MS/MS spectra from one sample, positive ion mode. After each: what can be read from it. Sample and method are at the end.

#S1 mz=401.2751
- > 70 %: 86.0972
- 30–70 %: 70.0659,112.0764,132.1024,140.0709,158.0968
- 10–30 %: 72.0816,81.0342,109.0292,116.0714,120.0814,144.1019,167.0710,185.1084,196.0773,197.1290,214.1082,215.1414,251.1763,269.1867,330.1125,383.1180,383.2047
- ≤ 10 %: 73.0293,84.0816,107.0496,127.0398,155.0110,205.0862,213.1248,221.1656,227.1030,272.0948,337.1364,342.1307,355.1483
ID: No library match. Ranked ion formulas (unconfirmed): C19H37N4O5+ 0.17. Small ions: 158.0968 C11H12N+, 140.0709 C7H10NO2+, 132.1024 C6H14NO2+, 127.0398 C6H7O3+, 120.0814 C8H10N+, 116.0714 C5H10NO2+, 112.0764 C6H10NO+, 109.0292 C6H5O2+, 107.0496 C7H7O+, 86.0972 C5H12N+, 84.0816 C5H10N+, 81.0342 C5H5O+, 72.0816 C4H10N+, 70.0659 C4H8N+. Retention time: 547 s.

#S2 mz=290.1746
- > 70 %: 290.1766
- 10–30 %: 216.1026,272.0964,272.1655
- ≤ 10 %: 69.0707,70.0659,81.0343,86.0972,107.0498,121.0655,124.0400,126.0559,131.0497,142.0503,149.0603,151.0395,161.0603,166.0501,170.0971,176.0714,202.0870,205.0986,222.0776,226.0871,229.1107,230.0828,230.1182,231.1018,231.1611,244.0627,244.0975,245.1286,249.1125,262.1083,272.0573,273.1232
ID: Tentative composition C17H24NO3+. Retention time: 547 s.
Peak assignments: 69.0707 C5H9+ | 70.0659 C4H8N+ | 81.0343 C5H5O+ | 86.0972 C5H12N+ | 107.0498 C7H7O+ | 121.0655 C8H9O+ | 124.0400 C6H6NO2+ | 126.0559 C6H8NO2+ | 131.0497 C9H7O+ | 142.0503 C6H8NO3+ | 149.0603 C9H9O2+ | 151.0395 C8H7O3+ | 161.0603 C10H9O2+ | 166.0501 C8H8NO3+ | 170.0971 C12H12N+ | 176.0714 C10H10NO2+ | 202.0870 C12H12NO2+ loss of C5H12O | 216.1026 C13H14NO2+ loss of C4H10O | 229.1107 C14H15NO2+• | 230.1182 C14H16NO2+ loss of C3H8O | 231.1018 C14H15O3+ loss of C3H9N | 272.1655 C17H22NO2+ loss of H2O | 290.1766 C17H24NO3+ (precursor)

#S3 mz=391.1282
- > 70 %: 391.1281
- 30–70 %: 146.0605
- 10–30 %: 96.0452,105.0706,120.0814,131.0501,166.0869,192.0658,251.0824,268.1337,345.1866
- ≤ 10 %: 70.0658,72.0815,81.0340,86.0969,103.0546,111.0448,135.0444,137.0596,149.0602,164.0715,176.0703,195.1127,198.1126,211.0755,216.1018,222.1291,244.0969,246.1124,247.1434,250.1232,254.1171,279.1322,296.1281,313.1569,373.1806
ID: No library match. Ranked ion formulas (unconfirmed): C22H19N2O5+ 0.19. Small ions: 120.0814 C8H10N+, 111.0448 C6H7O2+, 105.0706 C8H9+, 103.0546 C8H7+, 96.0452 C5H6NO+, 86.0969 C5H12N+, 81.0340 C5H5O+, 72.0815 C4H10N+, 70.0658 C4H8N+. Retention time: 549 s.

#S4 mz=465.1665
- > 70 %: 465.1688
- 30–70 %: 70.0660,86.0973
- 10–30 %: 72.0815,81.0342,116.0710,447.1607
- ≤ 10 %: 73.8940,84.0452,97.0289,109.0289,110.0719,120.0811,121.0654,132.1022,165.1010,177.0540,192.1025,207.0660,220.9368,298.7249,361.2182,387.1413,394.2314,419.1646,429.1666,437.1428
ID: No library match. No confident formula. Small ions: 132.1022 C6H14NO2+, 121.0654 C8H9O+, 120.0811 C8H10N+, 116.0710 C5H10NO2+, 110.0719 C5H8N3+, 109.0289 C6H5O2+, 97.0289 C5H5O2+, 86.0973 C5H12N+, 84.0452 C4H6NO+, 81.0342 C5H5O+, 72.0815 C4H10N+. Retention time: 549 s.

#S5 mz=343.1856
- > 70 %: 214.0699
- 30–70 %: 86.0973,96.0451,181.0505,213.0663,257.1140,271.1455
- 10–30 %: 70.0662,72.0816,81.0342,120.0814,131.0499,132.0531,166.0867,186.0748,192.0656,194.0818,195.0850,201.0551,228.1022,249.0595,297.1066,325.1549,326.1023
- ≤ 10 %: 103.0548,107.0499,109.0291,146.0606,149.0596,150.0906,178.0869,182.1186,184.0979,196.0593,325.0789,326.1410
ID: Tentative composition C16H27N2O6+. Another ion of the same compound would help confirm this. Retention time: 547 s.
Peak assignments: 70.0662 C4H8N+ | 72.0816 C4H10N+ | 81.0342 C5H5O+ | 86.0973 C5H12N+ | 96.0451 C5H6NO+ | 103.0548 C8H7+ | 107.0499 C7H7O+ | 109.0291 C6H5O2+ | 120.0814 C8H10N+ | 131.0499 C9H7O+ | 146.0606 C9H8NO+ | 149.0596 C9H9O2+ | 166.0867 C9H12NO2+ | 178.0869 C10H12NO2+ | 181.0505 C9H9O4+ | 182.1186 C10H16NO2+ | 184.0979 C9H14NO3+ | 194.0818 C10H12NO3+ | 228.1022 C14H14NO2+ | 257.1140 C11H17N2O5+ loss of C5H10O | 271.1455 C16H19N2O2+ loss of H8O4

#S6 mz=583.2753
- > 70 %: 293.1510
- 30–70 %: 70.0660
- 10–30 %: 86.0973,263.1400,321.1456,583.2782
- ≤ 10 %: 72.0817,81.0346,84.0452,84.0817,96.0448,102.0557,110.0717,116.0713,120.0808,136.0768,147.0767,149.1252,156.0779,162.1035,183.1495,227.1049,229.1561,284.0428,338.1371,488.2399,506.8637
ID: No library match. No confident formula. Small ions: 116.0713 C5H10NO2+, 86.0973 C5H12N+, 84.0452 C4H6NO+. Retention time: 548 s.

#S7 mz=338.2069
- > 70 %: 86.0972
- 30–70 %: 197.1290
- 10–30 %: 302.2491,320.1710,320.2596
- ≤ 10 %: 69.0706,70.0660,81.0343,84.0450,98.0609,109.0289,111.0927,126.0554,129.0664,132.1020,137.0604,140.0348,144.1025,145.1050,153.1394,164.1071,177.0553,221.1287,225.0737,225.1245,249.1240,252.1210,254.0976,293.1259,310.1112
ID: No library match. Ranked ion formulas (unconfirmed): C17H28N3O4+ 0.24. Small ions: 126.0554 C6H8NO2+, 111.0927 C6H11N2+, 86.0972 C5H12N+, 81.0343 C5H5O+, 70.0660 C4H8N+. Retention time: 548 s.

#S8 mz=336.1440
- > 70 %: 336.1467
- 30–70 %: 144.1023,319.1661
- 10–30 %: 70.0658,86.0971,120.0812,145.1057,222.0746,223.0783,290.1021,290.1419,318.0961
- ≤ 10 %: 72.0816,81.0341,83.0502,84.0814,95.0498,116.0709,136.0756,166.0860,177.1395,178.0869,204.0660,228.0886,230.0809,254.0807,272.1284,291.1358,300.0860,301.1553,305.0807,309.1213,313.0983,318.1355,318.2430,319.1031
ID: Likely formula C17H21NO6 ([M+H]+, ion C17H22NO6+). Retention time: 547 s.

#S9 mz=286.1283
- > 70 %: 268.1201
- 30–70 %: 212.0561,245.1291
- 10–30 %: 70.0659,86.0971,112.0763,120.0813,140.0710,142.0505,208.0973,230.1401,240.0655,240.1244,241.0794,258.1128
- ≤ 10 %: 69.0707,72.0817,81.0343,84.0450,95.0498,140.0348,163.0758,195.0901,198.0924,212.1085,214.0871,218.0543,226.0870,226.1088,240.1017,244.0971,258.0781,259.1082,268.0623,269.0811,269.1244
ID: Likely formula C13H19NO6 ([M+H]+, ion C13H20NO6+). Retention time: 547 s.
Peak assignments: 69.0707 C5H9+ | 70.0659 C4H8N+ | 72.0817 C4H10N+ | 81.0343 C5H5O+ | 84.0450 C4H6NO+ | 86.0971 C5H12N+ | 95.0498 C6H7O+ | 112.0763 C6H10NO+ | 120.0813 C8H10N+ | 140.0348 C6H6NO3+ | 140.0710 C7H10NO2+ | 142.0505 C6H8NO3+ | 163.0758 C10H11O2+ | 208.0973 C11H14NO3+ loss of C2H6O3 | 212.0561 C9H10NO5+ loss of C4H10O | 214.0871 C13H12NO2+ loss of H8O4 | 226.1088 C11H16NO4+ loss of C2H4O2 | 230.1401 C11H20NO4+ loss of C2O2 | 240.1244 C12H18NO4+ loss of CH2O2 | 268.1201 C13H18NO5+ loss of H2O

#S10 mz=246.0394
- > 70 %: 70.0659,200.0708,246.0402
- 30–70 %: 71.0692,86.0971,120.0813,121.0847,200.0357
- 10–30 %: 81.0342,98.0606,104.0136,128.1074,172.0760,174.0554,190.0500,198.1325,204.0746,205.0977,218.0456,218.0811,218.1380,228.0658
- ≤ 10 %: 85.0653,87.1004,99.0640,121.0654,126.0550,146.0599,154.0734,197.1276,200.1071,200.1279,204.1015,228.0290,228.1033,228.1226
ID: Composition C12H8NO5+; not identified further. Another ion of the same compound would help confirm this. Retention time: 549 s.

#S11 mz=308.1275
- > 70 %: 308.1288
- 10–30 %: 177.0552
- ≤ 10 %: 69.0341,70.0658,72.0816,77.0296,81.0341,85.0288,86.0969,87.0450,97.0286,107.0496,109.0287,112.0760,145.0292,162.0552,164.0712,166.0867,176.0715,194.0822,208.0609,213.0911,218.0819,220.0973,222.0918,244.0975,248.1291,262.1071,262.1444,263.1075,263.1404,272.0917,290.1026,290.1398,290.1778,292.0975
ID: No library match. Ranked ion formulas (unconfirmed): C19H18NO3+ 0.35; C11H22N3O5S+ 0.15. Retention time: 547 s.

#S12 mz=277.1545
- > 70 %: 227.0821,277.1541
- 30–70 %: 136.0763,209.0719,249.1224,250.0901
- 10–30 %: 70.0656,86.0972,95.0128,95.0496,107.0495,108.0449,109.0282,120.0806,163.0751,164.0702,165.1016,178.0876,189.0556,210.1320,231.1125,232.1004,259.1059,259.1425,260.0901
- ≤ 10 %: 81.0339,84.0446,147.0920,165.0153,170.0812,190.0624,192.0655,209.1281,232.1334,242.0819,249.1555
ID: Tentative composition C15H21N2O3+. Another ion of the same compound would help confirm this. Retention time: 547 s.

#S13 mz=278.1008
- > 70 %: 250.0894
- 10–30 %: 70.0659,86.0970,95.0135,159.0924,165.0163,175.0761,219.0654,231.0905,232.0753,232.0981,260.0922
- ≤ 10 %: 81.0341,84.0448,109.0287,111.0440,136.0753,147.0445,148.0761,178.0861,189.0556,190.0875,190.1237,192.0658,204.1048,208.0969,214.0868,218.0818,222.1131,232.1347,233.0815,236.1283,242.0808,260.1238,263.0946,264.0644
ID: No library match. No confident formula. Mass differences fit H2O to 260.0922. Small ions: 159.0924 C10H11N2+, 109.0287 C6H5O2+, 95.0135 C5H3O2+, 86.0970 C5H12N+, 84.0448 C4H6NO+, 81.0341 C5H5O+, 70.0659 C4H8N+. Retention time: 549 s.

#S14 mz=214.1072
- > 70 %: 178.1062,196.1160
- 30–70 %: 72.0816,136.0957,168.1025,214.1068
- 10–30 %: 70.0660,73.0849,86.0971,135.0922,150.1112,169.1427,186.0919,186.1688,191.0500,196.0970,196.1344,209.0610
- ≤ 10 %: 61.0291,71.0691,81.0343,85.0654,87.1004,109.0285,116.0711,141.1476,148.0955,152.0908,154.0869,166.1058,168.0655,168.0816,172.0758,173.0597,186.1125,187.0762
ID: Tentative composition C10H16NO4+. Retention time: 549 s.

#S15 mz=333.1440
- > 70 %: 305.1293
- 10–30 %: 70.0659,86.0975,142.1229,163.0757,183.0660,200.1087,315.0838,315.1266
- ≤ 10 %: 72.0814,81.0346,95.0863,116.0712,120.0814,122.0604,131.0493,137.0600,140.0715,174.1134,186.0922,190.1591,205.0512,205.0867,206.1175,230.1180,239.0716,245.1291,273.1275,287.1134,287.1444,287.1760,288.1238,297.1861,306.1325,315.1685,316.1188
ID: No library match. No confident formula. Small ions: 174.1134 C8H16NO3+, 142.1229 C8H16NO+, 140.0715 C7H10NO2+, 122.0604 C7H8NO+, 120.0814 C8H10N+, 116.0712 C5H10NO2+, 95.0863 C7H11+, 72.0814 C4H10N+, 70.0659 C4H8N+. Retention time: 548 s.

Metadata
Source given for the study: cereal vinegar sediment (food)
MS platform: Q Exactive HF-X
Extract: 80% methanol
Material: cereal vinegar sediment
Method: positive mode, HSS T3, Q Exactive HF-X
Study: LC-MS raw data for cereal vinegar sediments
